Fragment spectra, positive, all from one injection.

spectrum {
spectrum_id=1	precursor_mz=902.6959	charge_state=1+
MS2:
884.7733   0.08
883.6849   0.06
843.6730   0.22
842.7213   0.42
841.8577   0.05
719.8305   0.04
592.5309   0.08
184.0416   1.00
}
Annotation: Ion formula probably C54H97NO7P+. This scan alone may not settle the call. Some main peaks are unassigned, so the spectrum may be mixed. Retention time: 1418 s.

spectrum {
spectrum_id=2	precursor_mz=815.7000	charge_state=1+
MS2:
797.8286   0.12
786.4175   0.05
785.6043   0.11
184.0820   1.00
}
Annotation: Ion formula C47H96N2O6P+; adduct and structure open. Retention time: 1422 s.

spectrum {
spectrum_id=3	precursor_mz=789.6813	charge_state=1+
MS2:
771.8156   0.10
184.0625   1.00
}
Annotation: Ion formula probably C45H94N2O6P+. This scan alone may not settle the call. Retention time: 1426 s.

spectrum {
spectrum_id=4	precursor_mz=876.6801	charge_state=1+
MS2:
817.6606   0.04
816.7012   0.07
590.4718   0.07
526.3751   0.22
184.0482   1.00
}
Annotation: Ion formula probably C52H95NO7P+. This scan alone may not settle the call. Estimated probability 0.75. Retention time: 1430 s.

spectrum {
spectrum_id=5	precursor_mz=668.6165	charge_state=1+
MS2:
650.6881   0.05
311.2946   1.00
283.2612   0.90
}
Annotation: Ion formula probably C41H82NO5+. Retention time: 1430 s.
Peak assignments: 311.2946 = C20H39O2+; 283.2612 = C18H35O2+

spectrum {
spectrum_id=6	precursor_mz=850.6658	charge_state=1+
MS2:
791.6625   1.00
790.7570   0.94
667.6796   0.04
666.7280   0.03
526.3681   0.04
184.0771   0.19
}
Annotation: Ion formula probably C50H93NO7P+. This scan alone may not settle the call. Retention time: 1433 s.

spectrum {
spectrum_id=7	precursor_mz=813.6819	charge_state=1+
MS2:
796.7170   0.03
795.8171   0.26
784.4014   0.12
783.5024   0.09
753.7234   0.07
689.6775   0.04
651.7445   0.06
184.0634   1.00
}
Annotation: Ion formula probably C47H94N2O6P+. This scan alone may not settle the call. Estimated probability 0.71. Retention time: 1433 s.
Peak assignments: 689.6775 = C46H89O3+

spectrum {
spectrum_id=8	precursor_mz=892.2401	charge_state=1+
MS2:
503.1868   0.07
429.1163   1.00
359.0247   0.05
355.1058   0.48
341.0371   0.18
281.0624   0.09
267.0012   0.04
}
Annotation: Likely siloxane background ion. This scan alone may not settle the call. Estimated probability 0.93. Retention time: 1434 s.

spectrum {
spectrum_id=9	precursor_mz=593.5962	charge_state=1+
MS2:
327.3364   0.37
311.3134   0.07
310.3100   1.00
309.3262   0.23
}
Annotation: [M+H]+ of C38H76N2O2; probably CCCCCCCCCCCCCCCCCC(=O)NCCNC(=O)CCCCCCCCCCCCCCCCC or a near isomer. Class: Fatty Acyls. Estimated probability 0.75. Retention time: 1436 s.
Peak assignments: 327.3364 = C20H43N2O+; 310.3100 = C20H40NO+; 309.3262 = C20H41N2+
Candidates for C38H76N2O2 [M+H]+, with the chance of each: CCCCCCCCCCCCCCCCCC(=O)NCCNC(=O)CCCCCCCCCCCCCCCCC 75%; something else 25%

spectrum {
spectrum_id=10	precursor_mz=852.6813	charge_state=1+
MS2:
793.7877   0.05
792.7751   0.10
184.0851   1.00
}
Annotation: Ion formula probably C50H95NO7P+. This scan alone may not settle the call. Estimated probability 0.79. Retention time: 1438 s.

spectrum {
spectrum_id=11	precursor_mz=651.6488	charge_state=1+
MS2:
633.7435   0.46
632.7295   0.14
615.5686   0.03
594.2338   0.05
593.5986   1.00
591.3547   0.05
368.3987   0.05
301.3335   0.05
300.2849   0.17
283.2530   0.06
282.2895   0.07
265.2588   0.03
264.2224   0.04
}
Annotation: Likely inorganic or metal-containing ion. This scan alone may not settle the call. Estimated probability 0.78. Retention time: 1439 s.

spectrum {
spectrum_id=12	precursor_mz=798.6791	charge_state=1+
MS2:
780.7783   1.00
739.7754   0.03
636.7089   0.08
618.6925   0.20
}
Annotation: Ion formula probably C47H92NO8+. Some main peaks are unassigned, so the spectrum may be mixed. Retention time: 1441 s.

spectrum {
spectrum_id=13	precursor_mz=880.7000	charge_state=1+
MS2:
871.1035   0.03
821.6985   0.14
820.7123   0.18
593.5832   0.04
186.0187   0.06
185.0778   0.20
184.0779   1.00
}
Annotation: Ion formula probably C52H97NO7P+. What was isolated is the M+2 isotope of that ion. Retention time: 1442 s.

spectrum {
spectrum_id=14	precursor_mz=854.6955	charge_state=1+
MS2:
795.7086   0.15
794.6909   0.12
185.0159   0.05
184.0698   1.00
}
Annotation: Ion formula probably C50H97NO7P+. This scan alone may not settle the call. Retention time: 1443 s.

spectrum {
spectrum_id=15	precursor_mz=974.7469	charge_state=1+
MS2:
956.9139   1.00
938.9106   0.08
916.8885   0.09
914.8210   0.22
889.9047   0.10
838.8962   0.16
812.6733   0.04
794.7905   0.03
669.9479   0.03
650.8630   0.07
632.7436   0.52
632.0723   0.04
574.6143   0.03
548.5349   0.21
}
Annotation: Ion formula probably C54H104NO13+. This scan alone may not settle the call. Retention time: 1444 s.

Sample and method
Acquired on: LTQ Velos ETD
Method: LC-MS/MS lipidomics, positive mode
Run type: pooled QC
Project: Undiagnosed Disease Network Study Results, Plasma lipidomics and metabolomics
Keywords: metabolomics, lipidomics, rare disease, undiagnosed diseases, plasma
